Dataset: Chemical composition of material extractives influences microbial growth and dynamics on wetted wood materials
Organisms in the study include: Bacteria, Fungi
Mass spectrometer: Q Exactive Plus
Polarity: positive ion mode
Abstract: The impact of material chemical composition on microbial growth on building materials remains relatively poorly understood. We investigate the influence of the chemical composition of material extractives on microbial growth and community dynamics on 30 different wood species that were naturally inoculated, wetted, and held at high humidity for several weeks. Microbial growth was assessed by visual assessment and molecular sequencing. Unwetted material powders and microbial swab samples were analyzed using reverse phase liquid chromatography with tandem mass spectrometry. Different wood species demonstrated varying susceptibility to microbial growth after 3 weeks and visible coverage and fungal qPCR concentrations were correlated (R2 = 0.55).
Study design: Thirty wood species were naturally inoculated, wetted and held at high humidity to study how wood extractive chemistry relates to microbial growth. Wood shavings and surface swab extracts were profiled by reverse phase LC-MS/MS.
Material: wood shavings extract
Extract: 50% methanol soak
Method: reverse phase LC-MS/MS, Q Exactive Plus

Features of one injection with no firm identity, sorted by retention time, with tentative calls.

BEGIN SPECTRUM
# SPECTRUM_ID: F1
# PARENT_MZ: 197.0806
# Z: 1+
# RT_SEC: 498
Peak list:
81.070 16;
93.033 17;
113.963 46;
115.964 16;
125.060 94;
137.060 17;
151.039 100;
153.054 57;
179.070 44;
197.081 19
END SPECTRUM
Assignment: Tentatively beta-Hydroxypropiovanillone, COc1cc(C(=O)CCO)ccc1O (C10H12O4, [M+H]+). (p = 0.63).
Assigned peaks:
  197.081 = C10H13O4+ (precursor)
  179.070 = C10H11O3+
  153.054 = C8H9O3+
  151.039 = C8H7O3+
  137.060 = C8H9O2+
  125.060 = C7H9O2+
  93.033 = C6H5O+
  81.070 = C6H9+
Structure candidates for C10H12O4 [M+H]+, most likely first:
  beta-Hydroxypropiovanillone, COc1cc(C(=O)CCO)ccc1O 0.63
  2,4'-dihydroxy-3'-methoxypropiophenone, COc1cc(C(=O)C(C)O)ccc1O 0.03
  none of these 0.34

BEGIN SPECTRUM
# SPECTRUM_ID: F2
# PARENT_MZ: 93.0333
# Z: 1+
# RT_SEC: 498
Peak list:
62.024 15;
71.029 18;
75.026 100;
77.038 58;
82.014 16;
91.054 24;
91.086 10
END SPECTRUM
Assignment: Best ion formula, uncertain: C6H5O+. Another ion of the same compound would help confirm this.

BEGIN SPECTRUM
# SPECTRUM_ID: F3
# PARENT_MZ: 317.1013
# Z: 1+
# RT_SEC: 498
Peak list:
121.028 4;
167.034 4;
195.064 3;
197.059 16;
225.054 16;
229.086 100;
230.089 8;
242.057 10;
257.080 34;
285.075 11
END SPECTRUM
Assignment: C17H17O6+; most likely C17H16O6 as [M+H]+. No structure assigned. (p = 0.83).
Assigned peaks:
  285.075 = C16H13O5+
  257.080 = C15H13O4+
  229.086 = C14H13O3+
  225.054 = C14H9O3+
  197.059 = C13H9O2+
  121.028 = C7H5O2+

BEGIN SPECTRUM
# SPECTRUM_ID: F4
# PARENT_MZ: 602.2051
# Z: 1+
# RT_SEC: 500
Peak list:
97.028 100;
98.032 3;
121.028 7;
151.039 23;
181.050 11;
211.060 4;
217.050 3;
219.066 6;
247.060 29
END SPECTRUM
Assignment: [M+NH4]+ of C26H32O15; a weak lead is COc1cc(OC2OC(CO)C(O)C(O)C2OC2OCC(O)(COC(=O)c3ccc(O)c(OC)c3)C2O)ccc1O or something close to it. Class: Tannins. (p = 0.52).
Assigned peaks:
  247.060 = C13H11O5+
  219.066 = C12H11O4+
  181.050 = C9H9O4+
  151.039 = C8H7O3+
  121.028 = C7H5O2+
  97.028 = C5H5O2+
Structure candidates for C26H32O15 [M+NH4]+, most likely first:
  COc1cc(OC2OC(CO)C(O)C(O)C2OC2OCC(O)(COC(=O)c3ccc(O)c(OC)c3)C2O)ccc1O 0.21
  COc1cc(C(=O)OCC2(O)COC(OC3C(Oc4ccc(O)cc4OC)OC(CO)C(O)C3O)C2O)ccc1O 0.14
  COc1cc(OC2OC(COC3OCC(O)(COC(=O)c4ccc(O)c(OC)c4)C3O)C(O)C(O)C2O)ccc1O 0.04
  none of these 0.61

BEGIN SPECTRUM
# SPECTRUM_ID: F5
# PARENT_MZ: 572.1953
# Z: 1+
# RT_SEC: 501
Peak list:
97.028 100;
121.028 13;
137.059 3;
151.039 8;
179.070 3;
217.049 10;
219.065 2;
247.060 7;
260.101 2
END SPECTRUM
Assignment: [M+NH4]+ of C25H30O14; a weak lead is COc1cc(C(=O)OCC2(O)COC(OC3C(Oc4ccc(O)cc4)OC(CO)C(O)C3O)C2O)ccc1O or something close to it. (p = 0.52).
Assigned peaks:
  247.060 = C13H11O5+
  217.049 = C12H9O4+
  151.039 = C8H7O3+
  121.028 = C7H5O2+
  97.028 = C5H5O2+
Structure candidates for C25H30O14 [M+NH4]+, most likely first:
  COc1cc(C(=O)OCC2(O)COC(OC3C(Oc4ccc(O)cc4)OC(CO)C(O)C3O)C2O)ccc1O 0.15
  COc1cc(OC2OC(CO)C(O)C(O)C2OC2OCC(O)(COC(=O)c3ccc(O)cc3)C2O)ccc1O 0.04
  none of these 0.81

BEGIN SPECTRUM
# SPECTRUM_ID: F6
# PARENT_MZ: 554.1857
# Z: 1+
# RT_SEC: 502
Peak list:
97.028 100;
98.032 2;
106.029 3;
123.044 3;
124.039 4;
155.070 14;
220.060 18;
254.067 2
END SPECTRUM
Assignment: Best ion formula, uncertain: C25H32NO13+. Another ion of the same compound would help confirm this. (p = 0.74).
Assigned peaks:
  220.060 = C11H10NO4+
  155.070 = C8H11O3+
  97.028 = C5H5O2+

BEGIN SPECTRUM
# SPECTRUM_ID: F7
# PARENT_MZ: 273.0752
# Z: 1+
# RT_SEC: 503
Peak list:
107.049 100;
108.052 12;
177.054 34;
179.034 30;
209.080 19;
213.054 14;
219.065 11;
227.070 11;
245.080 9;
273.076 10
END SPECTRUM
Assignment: C15H13O5+; most likely C15H12O5 as [M+H]+. No structure assigned. (p = 0.71).
Assigned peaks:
  273.076 = C15H13O5+ (precursor)
  245.080 = C14H13O4+
  227.070 = C14H11O3+
  219.065 = C12H11O4+
  213.054 = C13H9O3+
  179.034 = C9H7O4+
  177.054 = C10H9O3+
  107.049 = C7H7O+

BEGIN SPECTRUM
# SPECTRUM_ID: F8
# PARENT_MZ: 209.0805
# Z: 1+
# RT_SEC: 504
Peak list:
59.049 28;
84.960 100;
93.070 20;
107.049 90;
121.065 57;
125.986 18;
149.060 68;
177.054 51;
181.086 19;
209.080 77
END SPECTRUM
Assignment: The ion is C11H13O4+. (p = 1.00).
Assigned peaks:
  209.080 = C11H13O4+ (precursor)
  181.086 = C10H13O3+
  177.054 = C10H9O3+
  149.060 = C9H9O2+
  121.065 = C8H9O+
  107.049 = C7H7O+
  93.070 = C7H9+
  59.049 = C3H7O+
Structure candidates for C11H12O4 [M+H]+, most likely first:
  Sinapaldehyde, COc1cc(C=CC=O)cc(OC)c1O 0.19
  Methyl ferulate, COC(=O)C=Cc1ccc(O)c(OC)c1 0.06
  none of these 0.75
